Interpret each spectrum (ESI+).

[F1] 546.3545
546.3547 [33] C28H53NO7P+ precursor; 528.3455 [10] C28H51NO6P+ loss of H2O; 504.9321 [2]; 374.3062 [20] C24H40NO2+; 359.2874 [2]; 184.0737 [100] C5H15NO4P+; 151.1114 [2]; 146.9822 [2]
135.1169 [2]; 125.0006 [6] C2H6O4P+; 121.1015 [2]; 109.1018 [3]; 104.1076 [84] C5H14NO+; 95.0861 [4]; 93.0704 [4]; 91.9214 [3]
86.0972 [24] C5H12N+; 85.0654 [2]; 81.0705 [2]
Annotation: Tentatively the lipid LPC 20:3 (C28H52NO7P, [M+H]+). RT = 9.4 min

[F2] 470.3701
453.3412 [15]; 447.2409 [6]; 429.2329 [2]; 327.1996 [8]; 259.2274 [5]; 223.1703 [3]; 221.1373 [2]; 215.2012 [11] C13H27O2+
205.1592 [2]; 177.1125 [18] C8H17O4+; 171.1744 [4] C11H23O+; 163.1494 [2]; 135.1171 [6] C10H15+; 133.0862 [50] C6H13O3+; 127.1484 [3]; 121.1015 [2]
117.0914 [5] C6H13O2+; 107.0859 [3]; 95.0860 [3]; 93.0704 [4] C7H9+; 89.0604 [100] C4H9O2+; 87.0449 [4]; 85.1019 [21] C6H13+; 85.0289 [5] C4H5O2+
81.0708 [2]; 79.0549 [3]
Annotation: Tentatively CCCCCCCCCOCCOCCOCCOCCOCCOCCOCCO (C23H48O8, [M+NH4]+). Class: Organooxygen compounds. RT = 9.1 min.
Ranked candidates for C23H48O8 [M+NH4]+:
  CCCCCCCCCOCCOCCOCCOCCOCCOCCOCCO (0.61)
  not listed (0.39)

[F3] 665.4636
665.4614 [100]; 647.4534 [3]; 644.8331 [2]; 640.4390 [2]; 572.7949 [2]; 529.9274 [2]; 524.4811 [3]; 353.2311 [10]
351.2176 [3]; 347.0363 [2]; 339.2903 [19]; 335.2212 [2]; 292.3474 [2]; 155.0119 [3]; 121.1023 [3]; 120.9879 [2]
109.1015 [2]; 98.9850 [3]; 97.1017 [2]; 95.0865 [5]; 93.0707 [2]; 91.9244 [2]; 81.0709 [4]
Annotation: Mass differences fit H2O to 647.4534. By mass alone: 109.1015 C8H13+, 97.1017 C7H13+, 95.0865 C7H11+, 93.0707 C7H9+, 81.0709 C6H9+. No confident formula. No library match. RT = 9.4 min

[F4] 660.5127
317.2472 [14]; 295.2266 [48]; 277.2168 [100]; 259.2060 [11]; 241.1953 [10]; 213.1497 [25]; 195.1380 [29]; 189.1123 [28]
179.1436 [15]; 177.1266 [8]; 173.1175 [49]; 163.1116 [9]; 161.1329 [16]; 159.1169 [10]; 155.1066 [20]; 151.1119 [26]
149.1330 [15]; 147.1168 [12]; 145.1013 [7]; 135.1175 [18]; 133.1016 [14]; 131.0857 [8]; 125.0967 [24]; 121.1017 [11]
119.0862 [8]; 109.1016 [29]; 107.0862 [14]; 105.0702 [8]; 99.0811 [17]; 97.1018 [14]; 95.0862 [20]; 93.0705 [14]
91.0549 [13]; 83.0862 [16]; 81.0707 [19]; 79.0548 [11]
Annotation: By mass alone: 161.1329 C12H17+, 159.1169 C12H15+, 149.1330 C11H17+, 147.1168 C11H15+, 145.1013 C11H13+, 135.1175 C10H15+, 133.1016 C10H13+, 131.0857 C10H11+, 125.0967 C8H13O+, 121.1017 C9H13+, 119.0862 C9H11+, 109.1016 C8H13+, 107.0862 C8H11+, 105.0702 C8H9+, 99.0811 C6H11O+, 97.1018 C7H13+, 95.0862 C7H11+, 93.0705 C7H9+, 91.0549 C7H7+, 83.0862 C6H11+, 81.0707 C6H9+, 79.0548 C6H7+. Formula candidates: C40H71NO4P+, score 0.19. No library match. RT = 9.2 min

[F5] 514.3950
497.3699 [11] C25H53O9+ loss of NH3; 461.3228 [5]; 443.3156 [5]; 371.2274 [4]; 333.6902 [2]; 327.1974 [2]; 287.2010 [2]; 259.2280 [5] C15H31O3+
221.1544 [5] C14H21O2+; 215.2009 [9] C13H27O2+; 213.1643 [3]; 205.1577 [2]; 191.1445 [2]; 177.1128 [15] C8H17O4+; 171.1745 [5] C11H23O+; 161.1333 [3]
133.0862 [54] C6H13O3+; 127.1489 [3]; 123.0813 [3]; 119.0859 [3]; 117.0914 [3]; 109.1014 [3]; 107.0859 [5] C8H11+; 107.0714 [3]
99.0809 [4] C6H11O+; 97.0652 [3]; 95.0861 [4]; 93.0704 [4]; 91.9240 [4]; 91.0548 [3]; 89.0604 [100] C4H9O2+; 87.0446 [7] C4H7O2+
85.1018 [19] C6H13+; 83.0863 [3]; 81.0707 [4] C6H9+; 79.0550 [3]
Annotation: Tentatively CCCCCCCCCOCCOCCOCCOCCOCCOCCOCCOCCO (C25H52O9, [M+NH4]+). RT = 9.1 min.
Ranked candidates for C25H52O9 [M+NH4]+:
  CCCCCCCCCOCCOCCOCCOCCOCCOCCOCCOCCO (0.62)
  not listed (0.38)

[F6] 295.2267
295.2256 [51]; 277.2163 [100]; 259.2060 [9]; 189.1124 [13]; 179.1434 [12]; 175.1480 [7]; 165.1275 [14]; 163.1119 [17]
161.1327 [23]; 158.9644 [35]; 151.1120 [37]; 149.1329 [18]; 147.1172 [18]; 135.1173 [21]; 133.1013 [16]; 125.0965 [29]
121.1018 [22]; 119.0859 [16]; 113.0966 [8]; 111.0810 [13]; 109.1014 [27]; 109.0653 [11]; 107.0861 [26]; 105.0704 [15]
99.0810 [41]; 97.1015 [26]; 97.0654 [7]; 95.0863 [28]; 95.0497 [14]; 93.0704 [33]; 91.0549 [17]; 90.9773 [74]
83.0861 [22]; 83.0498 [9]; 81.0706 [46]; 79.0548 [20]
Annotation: Mass differences fit H2O to 277.2163. By mass alone: 161.1327 C12H17+, 149.1329 C11H17+, 147.1172 C11H15+, 135.1173 C10H15+, 133.1013 C10H13+, 125.0965 C8H13O+, 121.1018 C9H13+, 119.0859 C9H11+, 113.0966 C7H13O+, 111.0810 C7H11O+, 109.1014 C8H13+, 109.0653 C7H9O+, 107.0861 C8H11+, 105.0704 C8H9+, 99.0810 C6H11O+, 97.1015 C7H13+, 97.0654 C6H9O+, 95.0863 C7H11+, 95.0497 C6H7O+, 93.0704 C7H9+, 91.0549 C7H7+, 83.0861 C6H11+, 83.0498 C5H7O+, 81.0706 C6H9+, 79.0548 C6H7+. Commonly read as 91.0549 (benzyl or tropylium), though other structures fit. No confident formula. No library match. RT = 9.2 min

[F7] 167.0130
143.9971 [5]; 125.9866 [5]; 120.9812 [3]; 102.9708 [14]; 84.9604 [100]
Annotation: Reads as inorganic or metal-containing ion. RT = 9.4 min

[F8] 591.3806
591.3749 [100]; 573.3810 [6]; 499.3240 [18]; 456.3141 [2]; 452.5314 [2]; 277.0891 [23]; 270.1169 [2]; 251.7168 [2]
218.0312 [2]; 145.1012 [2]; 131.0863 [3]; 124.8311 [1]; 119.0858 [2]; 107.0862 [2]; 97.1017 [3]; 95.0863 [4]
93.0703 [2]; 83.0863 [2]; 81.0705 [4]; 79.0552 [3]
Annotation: By mass alone: 145.1012 C11H13+, 131.0863 C10H11+, 119.0858 C9H11+, 107.0862 C8H11+, 97.1017 C7H13+, 95.0863 C7H11+, 93.0703 C7H9+, 83.0863 C6H11+, 81.0705 C6H9+, 79.0552 C6H7+. Formula candidates: C36H51N2O5+, score 0.37. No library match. RT = 9.3 min

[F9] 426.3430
409.3163 [20] C21H45O7+ loss of NH3; 283.1750 [13] C12H27O7+; 259.2273 [6]; 215.2010 [9] C13H27O2+; 195.1228 [3]; 177.1126 [12] C8H17O4+; 171.1747 [4]; 133.0863 [49] C6H13O3+
127.1483 [2]; 117.0916 [4] C6H13O2+; 89.0604 [100] C4H9O2+; 87.0446 [2]; 85.1019 [23] C6H13+; 81.0702 [2]
Annotation: Tentatively CCCCCCCCCOCCOCCOCCOCCOCCOCCO (C21H44O7, [M+NH4]+). Class: Organooxygen compounds. RT = 9.1 min.
Ranked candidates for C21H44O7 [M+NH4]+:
  CCCCCCCCCOCCOCCOCCOCCOCCOCCO (0.66)
  not listed (0.34)

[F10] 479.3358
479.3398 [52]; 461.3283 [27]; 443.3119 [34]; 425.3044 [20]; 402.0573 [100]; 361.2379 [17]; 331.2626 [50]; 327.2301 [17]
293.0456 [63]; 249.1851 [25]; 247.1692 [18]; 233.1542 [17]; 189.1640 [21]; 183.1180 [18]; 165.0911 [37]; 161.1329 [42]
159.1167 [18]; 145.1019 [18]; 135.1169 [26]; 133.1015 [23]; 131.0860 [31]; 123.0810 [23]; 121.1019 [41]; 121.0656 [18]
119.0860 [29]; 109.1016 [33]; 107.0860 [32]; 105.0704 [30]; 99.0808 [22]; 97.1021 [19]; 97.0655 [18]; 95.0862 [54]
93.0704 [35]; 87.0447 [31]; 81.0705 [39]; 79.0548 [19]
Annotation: Mass differences fit 3 H2O to 425.3044. By mass alone: 161.1329 C12H17+, 159.1167 C12H15+, 145.1019 C11H13+, 135.1169 C10H15+, 133.1015 C10H13+, 131.0860 C10H11+, 123.0810 C8H11O+, 121.1019 C9H13+, 121.0656 C8H9O+, 119.0860 C9H11+, 109.1016 C8H13+, 107.0860 C8H11+, 105.0704 C8H9+, 99.0808 C6H11O+, 97.1021 C7H13+, 97.0655 C6H9O+, 95.0862 C7H11+, 93.0704 C7H9+, 87.0447 C4H7O2+, 81.0705 C6H9+, 79.0548 C6H7+. No confident formula. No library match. RT = 9.4 min

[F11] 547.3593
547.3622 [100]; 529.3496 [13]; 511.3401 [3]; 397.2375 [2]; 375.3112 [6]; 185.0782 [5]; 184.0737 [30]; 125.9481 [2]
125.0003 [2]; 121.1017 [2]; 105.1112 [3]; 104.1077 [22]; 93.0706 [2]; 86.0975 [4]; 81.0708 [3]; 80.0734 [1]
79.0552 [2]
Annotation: Tentatively the lipid LPC 20:3 (C28H52NO7P, [M+H]+). The selected precursor is its M+1 isotope peak. RT = 9.4 min

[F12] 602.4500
602.4472 [37] C29H64NO11+ precursor; 585.4208 [5] C29H61O11+ loss of NH3; 507.4032 [4]; 459.2731 [4]; 430.3336 [5]; 398.8935 [4]; 262.9228 [13]; 259.2280 [4] C15H31O3+
221.1384 [4] C10H21O5+; 215.2009 [10] C13H27O2+; 194.9352 [5]; 177.1125 [17] C8H17O4+; 171.1743 [4] C11H23O+; 135.1178 [3]; 133.0862 [42] C6H13O3+; 117.0912 [6] C6H13O2+
107.0706 [4] C4H11O3+; 95.0863 [3]; 93.0703 [7] C7H9+; 89.0604 [100] C4H9O2+; 87.0447 [7] C4H7O2+; 85.1018 [19] C6H13+
Annotation: Tentatively CCCCCCCCCOCCOCCOCCOCCOCCOCCOCCOCCOCCOCCO (C29H60O11, [M+NH4]+). Class: Organooxygen compounds. RT = 9.0 min.
Ranked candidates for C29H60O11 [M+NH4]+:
  CCCCCCCCCOCCOCCOCCOCCOCCOCCOCCOCCOCCOCCO (0.57)
  not listed (0.43)

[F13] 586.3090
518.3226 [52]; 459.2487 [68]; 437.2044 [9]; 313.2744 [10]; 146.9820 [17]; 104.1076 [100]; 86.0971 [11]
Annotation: By mass alone: 104.1076 C5H14NO+, 86.0971 C5H12N+. Commonly read as 104.1076 (choline), though other structures fit. No confident formula. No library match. RT = 9.4 min

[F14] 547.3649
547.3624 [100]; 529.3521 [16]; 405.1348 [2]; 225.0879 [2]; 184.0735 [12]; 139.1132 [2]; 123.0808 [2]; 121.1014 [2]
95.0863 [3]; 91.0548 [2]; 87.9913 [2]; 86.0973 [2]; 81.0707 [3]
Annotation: By mass alone: 123.0808 C8H11O+, 121.1014 C9H13+, 95.0863 C7H11+, 91.0548 C7H7+, 86.0973 C5H12N+, 81.0707 C6H9+. No confident formula. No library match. RT = 9.3 min

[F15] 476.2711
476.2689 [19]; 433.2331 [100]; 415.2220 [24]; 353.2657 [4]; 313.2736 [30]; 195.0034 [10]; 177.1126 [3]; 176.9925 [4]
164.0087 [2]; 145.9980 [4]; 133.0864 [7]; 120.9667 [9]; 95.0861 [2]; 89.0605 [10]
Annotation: By mass alone: 133.0864 C6H13O3+, 89.0605 C4H9O2+. No confident formula. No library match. RT = 9.4 min

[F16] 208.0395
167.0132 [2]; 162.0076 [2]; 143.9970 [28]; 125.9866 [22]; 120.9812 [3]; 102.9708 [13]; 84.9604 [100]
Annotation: Reads as calcium adduct ion (CaC7H10N3O2+). RT = 9.0 min

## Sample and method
Source: Mus musculus
MS platform: Q Exactive
Method: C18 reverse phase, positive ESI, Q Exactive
Health: healthy
Extract: methanol-water (4:1)
Material: feces
Dataset: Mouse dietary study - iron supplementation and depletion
